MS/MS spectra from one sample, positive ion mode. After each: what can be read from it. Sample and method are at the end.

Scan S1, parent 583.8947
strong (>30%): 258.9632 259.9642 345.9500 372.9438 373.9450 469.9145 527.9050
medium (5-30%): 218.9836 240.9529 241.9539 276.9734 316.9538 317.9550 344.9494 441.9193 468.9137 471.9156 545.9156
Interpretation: Reads as inorganic or metal-containing ion. (p = 0.80). Retention 52 s.

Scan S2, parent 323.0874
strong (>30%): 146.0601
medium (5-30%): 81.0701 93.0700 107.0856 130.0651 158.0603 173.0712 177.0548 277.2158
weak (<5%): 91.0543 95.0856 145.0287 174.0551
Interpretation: Ranked ion formulas (unconfirmed): C14H15N2O7+, score 0.68. Top candidate: [M+H]+ of C14H14N2O7. Under C14H15N2O7+: main product ions: 177.0548 C10H9O3+, 174.0551 C10H8NO2+, 173.0712 C10H9N2O+, 158.0603 C10H8NO+, 146.0601 C9H8NO+, 145.0287 C9H5O2+, 130.0651 C9H8N+, 107.0856 C8H11+, 95.0856 C7H11+, 93.0700 C7H9+, 91.0543 C7H7+, 81.0701 C6H9+. Retention 935 s.

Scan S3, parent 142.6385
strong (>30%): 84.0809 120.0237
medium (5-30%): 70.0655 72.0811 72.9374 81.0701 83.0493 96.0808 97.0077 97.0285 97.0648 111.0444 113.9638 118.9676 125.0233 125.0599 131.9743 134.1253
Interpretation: No annotation. Retention 472 s.

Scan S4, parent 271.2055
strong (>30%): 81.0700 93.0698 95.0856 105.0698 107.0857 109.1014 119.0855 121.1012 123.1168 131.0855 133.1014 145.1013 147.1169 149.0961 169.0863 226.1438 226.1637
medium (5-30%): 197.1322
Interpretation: Small ions: 149.0961 C10H13O+, 147.1169 C11H15+, 145.1013 C11H13+, 133.1014 C10H13+, 131.0855 C10H11+, 123.1168 C9H15+, 121.1012 C9H13+, 119.0855 C9H11+, 109.1014 C8H13+, 107.0857 C8H11+, 105.0698 C8H9+, 95.0856 C7H11+, 93.0698 C7H9+, 81.0700 C6H9+. Retention 848 s.

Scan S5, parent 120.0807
strong (>30%): 103.0542 [C8H7+ loss of NH3] 120.0808 [C8H10N+ (precursor)]
medium (5-30%): 93.0699 [C7H9+ loss of HCN] 97.0076
weak (<5%): 83.0073 91.0542 [C7H7+ loss of CH3N] 95.0491 102.0913 116.9859
Interpretation: The ion is C8H10N+. This scan alone may not settle the call. (p = 0.98). Retention 207 s.

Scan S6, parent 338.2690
strong (>30%): 107.0491 [C7H7O+] 292.1983 338.2703 [C20H36NO3+ (precursor)]
medium (5-30%): 79.0544 [C6H7+] 81.0700 [C6H9+] 83.0856 [C6H11+] 91.0542 [C7H7+] 93.0699 [C7H9+] 95.0854 [C7H11+] 97.1012 [C7H13+] 107.0855 [C8H11+] 108.0524 109.1012 [C8H13+] 119.0856 [C9H11+] 125.0960 [C8H13O+] 135.0803 [C9H11O+] 274.1880 277.2157 [C18H29O2+ loss of C2H7NO]
Interpretation: The ion is C20H36NO3+. (p = 1.00). Retention 761 s.

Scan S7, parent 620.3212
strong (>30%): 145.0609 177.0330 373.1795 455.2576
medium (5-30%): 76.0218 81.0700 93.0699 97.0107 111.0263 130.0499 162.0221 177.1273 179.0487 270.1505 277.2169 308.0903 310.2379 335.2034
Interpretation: Small ions: 145.0609 C5H9N2O3+, 130.0499 C5H8NO3+, 93.0699 C7H9+, 81.0700 C6H9+. Retention 578 s.

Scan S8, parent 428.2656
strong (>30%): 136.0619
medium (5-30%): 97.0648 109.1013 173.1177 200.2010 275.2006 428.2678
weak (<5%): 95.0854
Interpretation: Small ions: 173.1177 C9H17O3+, 136.0619 C5H6N5+, 109.1013 C8H13+, 97.0648 C6H9O+. Ranked ion formulas (unconfirmed): C23H34N5O3+, score 0.27. Retention 598 s.

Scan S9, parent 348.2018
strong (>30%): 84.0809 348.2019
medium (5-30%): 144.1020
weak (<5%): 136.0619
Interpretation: Small ions: 144.1020 C7H14NO2+, 84.0809 C5H10N+. Ranked ion formulas (unconfirmed): C16H30NO7+, score 0.79. Retention 411 s.

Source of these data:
Sample origin: Solanum lycopersicum
MS platform: Q Exactive
Extract: methanol-water (1:1)
Time: 48h
Material: Seedling
Method: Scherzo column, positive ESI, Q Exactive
Data set: Tomato Endophyte Positive Mode
